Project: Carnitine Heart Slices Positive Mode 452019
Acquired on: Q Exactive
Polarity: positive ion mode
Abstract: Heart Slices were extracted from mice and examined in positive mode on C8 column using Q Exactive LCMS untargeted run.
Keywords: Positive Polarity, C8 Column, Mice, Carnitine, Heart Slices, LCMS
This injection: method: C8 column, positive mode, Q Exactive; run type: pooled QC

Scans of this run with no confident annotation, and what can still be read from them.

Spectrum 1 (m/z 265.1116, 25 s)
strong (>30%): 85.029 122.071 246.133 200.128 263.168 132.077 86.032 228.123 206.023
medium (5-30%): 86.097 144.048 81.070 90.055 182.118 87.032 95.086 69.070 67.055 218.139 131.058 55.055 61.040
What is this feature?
The ion is C12H17N4OS+. Much of the strong signal is not assigned to this ion.

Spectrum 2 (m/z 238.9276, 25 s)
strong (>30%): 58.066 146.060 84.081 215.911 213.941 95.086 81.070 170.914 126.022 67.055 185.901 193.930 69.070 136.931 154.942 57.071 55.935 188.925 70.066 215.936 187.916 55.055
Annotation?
Reads as inorganic or metal-containing ion. This scan alone may not settle the call.

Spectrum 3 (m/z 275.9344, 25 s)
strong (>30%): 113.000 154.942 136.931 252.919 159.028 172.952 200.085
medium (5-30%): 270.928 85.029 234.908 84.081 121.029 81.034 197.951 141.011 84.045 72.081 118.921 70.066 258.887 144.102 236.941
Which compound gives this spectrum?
Small ions: 72.081 C4H10N+, 70.066 C4H8N+.

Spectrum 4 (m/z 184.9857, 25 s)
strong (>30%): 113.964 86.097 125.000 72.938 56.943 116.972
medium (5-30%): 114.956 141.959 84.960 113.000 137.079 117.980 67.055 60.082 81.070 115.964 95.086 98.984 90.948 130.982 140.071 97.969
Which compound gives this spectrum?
Reads as inorganic or metal-containing ion. This scan alone may not settle the call.

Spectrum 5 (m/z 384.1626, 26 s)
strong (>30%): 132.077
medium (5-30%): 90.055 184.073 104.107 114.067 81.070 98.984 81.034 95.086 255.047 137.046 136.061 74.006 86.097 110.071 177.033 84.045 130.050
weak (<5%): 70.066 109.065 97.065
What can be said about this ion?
Small ions: 130.050 C5H8NO3+, 114.067 C4H8N3O+, 110.071 C5H8N3+, 104.107 C5H14NO+, 95.086 C7H11+, 90.055 C3H8NO2+, 86.097 C5H12N+, 84.045 C4H6NO+, 81.070 C6H9+, 81.034 C5H5O+.

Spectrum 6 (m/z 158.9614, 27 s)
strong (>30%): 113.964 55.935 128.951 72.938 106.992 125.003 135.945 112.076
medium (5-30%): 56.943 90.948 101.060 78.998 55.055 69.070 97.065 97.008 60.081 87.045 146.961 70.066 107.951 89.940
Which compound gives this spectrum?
Reads as inorganic or metal-containing ion.

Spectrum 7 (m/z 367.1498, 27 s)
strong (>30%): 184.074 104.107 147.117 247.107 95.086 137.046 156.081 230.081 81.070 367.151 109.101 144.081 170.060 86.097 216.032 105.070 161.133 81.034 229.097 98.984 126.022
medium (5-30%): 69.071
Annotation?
Formula candidates: C17H23N2O7+ 0.49. Small ions: 161.133 C12H17+, 156.081 C11H10N+, 147.117 C11H15+, 144.081 C10H10N+, 137.046 C5H5N4O+, 109.101 C8H13+, 105.070 C8H9+, 104.107 C5H14NO+, 95.086 C7H11+, 86.097 C5H12N+, 81.070 C6H9+, 81.034 C5H5O+, 69.071 C5H9+.

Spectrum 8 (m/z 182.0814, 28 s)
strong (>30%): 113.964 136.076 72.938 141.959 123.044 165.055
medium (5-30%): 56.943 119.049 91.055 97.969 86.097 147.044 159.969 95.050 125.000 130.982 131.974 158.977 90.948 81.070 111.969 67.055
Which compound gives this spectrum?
The ion is C9H12NO3+. Much of the strong signal is not assigned to this ion.

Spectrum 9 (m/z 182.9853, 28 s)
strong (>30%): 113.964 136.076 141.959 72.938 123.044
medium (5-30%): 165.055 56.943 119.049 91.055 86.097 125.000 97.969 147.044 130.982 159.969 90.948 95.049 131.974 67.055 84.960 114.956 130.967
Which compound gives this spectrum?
Reads as inorganic or metal-containing ion.

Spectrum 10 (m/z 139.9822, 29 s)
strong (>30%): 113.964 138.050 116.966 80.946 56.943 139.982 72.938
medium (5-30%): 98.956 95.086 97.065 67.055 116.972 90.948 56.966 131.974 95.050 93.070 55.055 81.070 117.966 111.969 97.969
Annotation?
Reads as inorganic or metal-containing ion.

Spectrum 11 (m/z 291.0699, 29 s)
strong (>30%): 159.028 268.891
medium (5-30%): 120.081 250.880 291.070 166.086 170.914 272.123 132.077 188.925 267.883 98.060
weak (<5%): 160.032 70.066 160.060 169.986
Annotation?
[M+Na]+ of C10H12N4O5, probably Inosine, O=c1nc[nH]c2c1ncn2C1OC(CO)C(O)C1O.
Annotated peaks: 70.066 C4H8N+ | 98.060 C5H8NO+ | 120.081 C8H10N+ | 132.077 C4H10N3O2+ | 159.028 C5H4N4NaO+ | 160.060 C6H10NO4+ | 166.086 C9H12NO2+ | 291.070 precursor
Structure candidates for C10H12N4O5 [M+Na]+, most likely first: Inosine, O=c1nc[nH]c2c1ncn2C1OC(CO)C(O)C1O 0.80 | other 0.20

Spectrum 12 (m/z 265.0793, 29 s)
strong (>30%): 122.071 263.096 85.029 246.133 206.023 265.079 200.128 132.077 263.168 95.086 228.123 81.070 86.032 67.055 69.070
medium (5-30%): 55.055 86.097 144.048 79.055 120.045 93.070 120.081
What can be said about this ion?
Ion C10H14N2NaO5+, likely [M+Na]+ of C10H14N2O5; structure open.
Annotated peaks: 55.055 C4H7+ | 67.055 C5H7+ | 69.070 C5H9+ | 79.055 C6H7+ | 81.070 C6H9+ | 85.029 C4H5O2+ | 86.097 C5H12N+ | 93.070 C7H9+ | 95.086 C7H11+ | 120.045 C7H6NO+ | 120.081 C8H10N+ | 265.079 precursor
Structure candidates for C10H14N2O5 [M+Na]+, most likely first: Thymidine, Cc1cn(C2CC(O)C(CO)O2)c(=O)[nH]c1=O 0.15 | other 0.85

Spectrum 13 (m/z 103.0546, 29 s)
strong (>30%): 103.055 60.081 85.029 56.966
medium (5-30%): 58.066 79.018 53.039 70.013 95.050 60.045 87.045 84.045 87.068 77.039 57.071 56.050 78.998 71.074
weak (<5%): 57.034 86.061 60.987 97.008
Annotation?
Tentative composition C8H7+. This spectrum alone may not be enough to confirm it. Much of the strong signal is not assigned to this ion.

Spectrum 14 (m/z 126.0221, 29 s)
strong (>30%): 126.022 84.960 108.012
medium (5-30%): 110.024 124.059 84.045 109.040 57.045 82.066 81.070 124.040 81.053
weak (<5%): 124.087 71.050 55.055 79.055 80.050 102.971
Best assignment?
The ion is C2H8NO3S+.

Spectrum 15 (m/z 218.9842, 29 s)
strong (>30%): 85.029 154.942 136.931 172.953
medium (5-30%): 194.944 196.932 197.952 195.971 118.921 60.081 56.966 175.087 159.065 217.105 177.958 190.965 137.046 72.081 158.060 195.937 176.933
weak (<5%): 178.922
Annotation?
Reads as inorganic or metal-containing ion. This scan alone may not settle the call.
